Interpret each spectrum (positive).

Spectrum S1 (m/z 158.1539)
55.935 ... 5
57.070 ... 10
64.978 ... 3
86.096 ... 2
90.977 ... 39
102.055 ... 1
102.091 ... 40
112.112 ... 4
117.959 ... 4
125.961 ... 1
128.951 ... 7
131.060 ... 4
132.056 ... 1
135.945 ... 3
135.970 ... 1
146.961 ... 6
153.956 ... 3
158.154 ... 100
Best ion formula, uncertain: C9H20NO+. A better scan would help confirm this. Retention 423 s.

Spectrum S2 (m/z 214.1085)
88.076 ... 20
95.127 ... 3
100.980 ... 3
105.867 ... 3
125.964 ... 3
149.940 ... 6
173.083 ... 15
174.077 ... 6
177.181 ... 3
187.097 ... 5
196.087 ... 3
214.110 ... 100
Best ion formula, uncertain: C11H12N5+. Retention 416 s.

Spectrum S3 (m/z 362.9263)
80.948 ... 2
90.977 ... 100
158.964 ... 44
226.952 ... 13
Likely salt cluster ion: C5H5O10Na6+. (p = 0.94). Retention 420 s.

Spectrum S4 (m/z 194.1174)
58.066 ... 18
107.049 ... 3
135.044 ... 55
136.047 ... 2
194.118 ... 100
[M]+ of C11H16NO2; best candidate, uncertain: (4-carboxyphenyl)methyl-trimethylazanium, C[N+](C)(C)Cc1ccc(C(=O)O)cc1. (p = 0.58). Retention 417 s.
Chance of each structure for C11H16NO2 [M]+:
  58% (4-carboxyphenyl)methyl-trimethylazanium, C[N+](C)(C)Cc1ccc(C(=O)O)cc1
  6% (3-carboxyphenyl)methyl-trimethylazanium, C[N+](C)(C)Cc1cccc(C(=O)O)c1
  36% other
Assigned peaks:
  58.066: C3H8N+
  107.049: C7H7O+
  135.044: C8H7O2+
  194.118: precursor

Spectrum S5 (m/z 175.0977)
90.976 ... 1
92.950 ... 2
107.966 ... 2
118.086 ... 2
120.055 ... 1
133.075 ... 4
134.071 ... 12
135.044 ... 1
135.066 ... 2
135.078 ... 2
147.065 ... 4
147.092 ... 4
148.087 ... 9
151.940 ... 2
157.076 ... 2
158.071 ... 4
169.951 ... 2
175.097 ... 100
Composition C9H11N4+; not identified further. A better scan would help confirm this. (p = 0.92). Retention 429 s.
Assigned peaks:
  133.075: C8H9N2+
  134.071: C7H8N3+
  135.066: C6H7N4+
  148.087: C8H10N3+
  158.071: C9H8N3+
  175.097: precursor

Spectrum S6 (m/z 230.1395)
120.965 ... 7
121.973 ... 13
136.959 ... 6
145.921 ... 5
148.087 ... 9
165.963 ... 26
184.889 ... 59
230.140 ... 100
Best ion formula, uncertain: C12H16N5+. A better scan would help confirm this. Retention 421 s.

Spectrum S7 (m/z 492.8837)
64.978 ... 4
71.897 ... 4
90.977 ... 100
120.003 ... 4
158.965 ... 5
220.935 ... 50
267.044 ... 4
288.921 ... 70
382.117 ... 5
Likely inorganic or metal-containing ion. (p = 0.80). Retention 419 s.

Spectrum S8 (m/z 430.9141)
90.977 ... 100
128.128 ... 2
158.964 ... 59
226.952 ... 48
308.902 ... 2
Likely salt cluster ion: C6H6O12Na7+. (p = 0.84). Retention 431 s.

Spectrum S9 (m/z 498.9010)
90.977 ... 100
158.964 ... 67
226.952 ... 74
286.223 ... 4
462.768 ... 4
Likely salt cluster ion: C7H3O10F6Na6+. (p = 0.96). Retention 432 s.

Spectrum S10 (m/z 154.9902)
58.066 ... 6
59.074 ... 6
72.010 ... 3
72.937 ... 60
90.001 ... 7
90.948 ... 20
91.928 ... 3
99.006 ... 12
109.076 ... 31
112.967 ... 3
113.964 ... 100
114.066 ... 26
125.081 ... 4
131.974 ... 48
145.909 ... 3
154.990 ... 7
Likely inorganic or metal-containing ion. (p = 0.80). Retention 429 s.

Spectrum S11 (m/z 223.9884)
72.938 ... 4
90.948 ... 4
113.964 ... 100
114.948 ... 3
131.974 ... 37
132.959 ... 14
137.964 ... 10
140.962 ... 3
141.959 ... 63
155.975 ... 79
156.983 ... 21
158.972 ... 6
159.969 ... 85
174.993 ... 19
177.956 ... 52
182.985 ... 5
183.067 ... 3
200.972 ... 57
Likely inorganic or metal-containing ion. (p = 0.80). Retention 418 s.

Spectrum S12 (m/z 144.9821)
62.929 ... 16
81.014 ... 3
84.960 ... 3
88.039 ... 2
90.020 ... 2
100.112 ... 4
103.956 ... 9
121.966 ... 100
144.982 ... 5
Likely inorganic or metal-containing ion. (p = 0.80). Retention 425 s.

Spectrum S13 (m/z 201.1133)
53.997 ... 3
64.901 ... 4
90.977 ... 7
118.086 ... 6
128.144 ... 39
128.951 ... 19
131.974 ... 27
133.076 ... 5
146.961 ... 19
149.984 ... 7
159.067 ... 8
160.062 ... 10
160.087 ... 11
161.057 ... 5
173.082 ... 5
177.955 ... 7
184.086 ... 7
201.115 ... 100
Precursor loses NH3 to 184.086, C2H4 to 173.082, C3H6 to 159.067. Fragments with one fitting formula: 173.082 C9H9N4+, 160.087 C9H10N3+, 159.067 C8H7N4+, 133.076 C8H9N2+. No formula scored well. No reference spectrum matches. Retention 431 s.

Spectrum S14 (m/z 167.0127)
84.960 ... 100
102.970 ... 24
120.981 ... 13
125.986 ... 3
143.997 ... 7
Likely inorganic or metal-containing ion. (p = 0.80). Retention 422 s.

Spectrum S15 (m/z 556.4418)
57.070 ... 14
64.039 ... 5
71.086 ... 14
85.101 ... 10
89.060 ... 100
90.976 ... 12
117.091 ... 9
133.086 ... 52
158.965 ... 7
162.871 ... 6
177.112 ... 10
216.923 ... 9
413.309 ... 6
Likely Octaethylene glycol monododecyl ether, CCCCCCCCCCCCOCCOCCOCCOCCOCCOCCOCCOCCO or a close isomer (C28H58O9, [M+NH4]+). (p = 0.72). Retention 423 s.
Chance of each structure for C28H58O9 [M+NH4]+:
  72% Octaethylene glycol monododecyl ether, CCCCCCCCCCCCOCCOCCOCCOCCOCCOCCOCCOCCO
  28% other
Assigned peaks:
  57.070: C4H9+
  71.086: C5H11+
  85.101: C6H13+
  89.060: C4H9O2+
  117.091: C6H13O2+
  133.086: C6H13O3+
  177.112: C8H17O4+

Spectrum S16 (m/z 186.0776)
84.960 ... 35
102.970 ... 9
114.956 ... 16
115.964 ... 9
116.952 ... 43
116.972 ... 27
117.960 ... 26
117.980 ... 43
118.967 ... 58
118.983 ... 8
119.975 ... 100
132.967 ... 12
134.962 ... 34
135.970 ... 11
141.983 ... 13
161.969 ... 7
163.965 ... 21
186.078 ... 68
Likely inorganic or metal-containing ion. (p = 0.80). Retention 419 s.

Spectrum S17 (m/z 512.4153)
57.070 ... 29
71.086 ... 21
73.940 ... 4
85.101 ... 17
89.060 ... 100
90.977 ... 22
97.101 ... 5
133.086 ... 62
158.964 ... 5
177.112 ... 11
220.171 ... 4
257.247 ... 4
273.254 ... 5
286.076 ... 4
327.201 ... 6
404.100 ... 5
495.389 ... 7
[M+NH4]+ of C26H54O8; a weak lead is Dodecylheptaglycol, CCCCCCCCCCCCOCCOCCOCCOCCOCCOCCOCCO or something close to it. (p = 0.55). Retention 424 s.
Chance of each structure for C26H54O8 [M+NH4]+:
  55% Dodecylheptaglycol, CCCCCCCCCCCCOCCOCCOCCOCCOCCOCCOCCO
  45% other
Assigned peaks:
  57.070: C4H9+
  71.086: C5H11+
  85.101: C6H13+
  89.060: C4H9O2+
  97.101: C7H13+
  133.086: C6H13O3+
  177.112: C8H17O4+
  220.171: C14H22NO+
  257.247: C16H33O2+
  327.201: C14H31O8+
  495.389: C26H55O8+

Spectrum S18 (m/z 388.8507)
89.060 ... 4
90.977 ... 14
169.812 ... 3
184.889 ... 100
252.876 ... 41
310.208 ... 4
Likely inorganic or metal-containing ion. (p = 0.80). Retention 415 s.

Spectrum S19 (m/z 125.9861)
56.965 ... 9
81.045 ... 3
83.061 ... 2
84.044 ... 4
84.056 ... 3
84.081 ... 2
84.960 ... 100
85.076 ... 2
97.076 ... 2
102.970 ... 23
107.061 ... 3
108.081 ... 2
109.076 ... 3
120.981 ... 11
Likely calcium adduct ion: CaC3H4NO2+. (p = 0.65). Retention 426 s.

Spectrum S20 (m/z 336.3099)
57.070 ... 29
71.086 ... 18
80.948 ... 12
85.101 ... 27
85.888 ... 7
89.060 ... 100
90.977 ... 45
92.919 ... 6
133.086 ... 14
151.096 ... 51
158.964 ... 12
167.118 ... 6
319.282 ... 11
[M+NH4]+ of C18H38O4; a weak lead is Triethylene Glycol Monododecyl Ether, CCCCCCCCCCCCOCCOCCOCCO or something close to it. (p = 0.67). Retention 427 s.
Chance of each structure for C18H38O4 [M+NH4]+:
  67% Triethylene Glycol Monododecyl Ether, CCCCCCCCCCCCOCCOCCOCCO
  3% 2-[2-[2-(10-methylundecoxy)ethoxy]ethoxy]ethanol, CC(C)CCCCCCCCCOCCOCCOCCO
  30% other
Assigned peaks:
  57.070: C4H9+
  71.086: C5H11+
  85.101: C6H13+
  151.096: C6H15O4+

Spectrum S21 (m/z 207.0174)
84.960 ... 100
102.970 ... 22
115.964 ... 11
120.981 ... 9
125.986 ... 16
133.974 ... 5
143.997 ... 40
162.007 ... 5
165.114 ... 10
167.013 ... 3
Likely inorganic or metal-containing ion. (p = 0.80). Retention 427 s.

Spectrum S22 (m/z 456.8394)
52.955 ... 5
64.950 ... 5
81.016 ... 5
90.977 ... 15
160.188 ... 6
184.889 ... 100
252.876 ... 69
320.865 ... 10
Likely inorganic or metal-containing ion. (p = 0.80). Retention 423 s.

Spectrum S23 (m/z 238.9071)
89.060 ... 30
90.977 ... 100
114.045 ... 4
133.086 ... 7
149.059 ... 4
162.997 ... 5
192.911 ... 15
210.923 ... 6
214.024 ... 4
Likely inorganic or metal-containing ion. (p = 0.80). Retention 424 s.

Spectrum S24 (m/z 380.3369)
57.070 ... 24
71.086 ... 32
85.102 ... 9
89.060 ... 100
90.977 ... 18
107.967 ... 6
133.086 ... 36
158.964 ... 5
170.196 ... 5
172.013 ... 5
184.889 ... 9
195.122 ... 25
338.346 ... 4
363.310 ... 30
[M+NH4]+ of C20H42O5; a weak lead is 3,6,9,12-Tetraoxatetracosan-1-ol, CCCCCCCCCCCCOCCOCCOCCOCCO or something close to it. (p = 0.64). Retention 427 s.
Chance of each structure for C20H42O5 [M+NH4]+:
  64% 3,6,9,12-Tetraoxatetracosan-1-ol, CCCCCCCCCCCCOCCOCCOCCOCCO
  5% 2-[2-[2-[2-(5-methylundecoxy)ethoxy]ethoxy]ethoxy]ethanol, CCCCCCC(C)CCCCOCCOCCOCCOCCO
  31% other
Assigned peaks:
  57.070: C4H9+
  71.086: C5H11+
  85.102: C6H13+
  195.122: C8H19O5+
  363.310: C20H43O5+

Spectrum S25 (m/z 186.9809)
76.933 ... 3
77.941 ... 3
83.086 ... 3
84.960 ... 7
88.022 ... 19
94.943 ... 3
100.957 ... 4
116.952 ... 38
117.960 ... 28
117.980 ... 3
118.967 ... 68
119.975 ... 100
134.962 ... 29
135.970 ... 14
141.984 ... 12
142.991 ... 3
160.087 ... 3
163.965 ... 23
Likely inorganic or metal-containing ion. (p = 0.80). Retention 420 s.
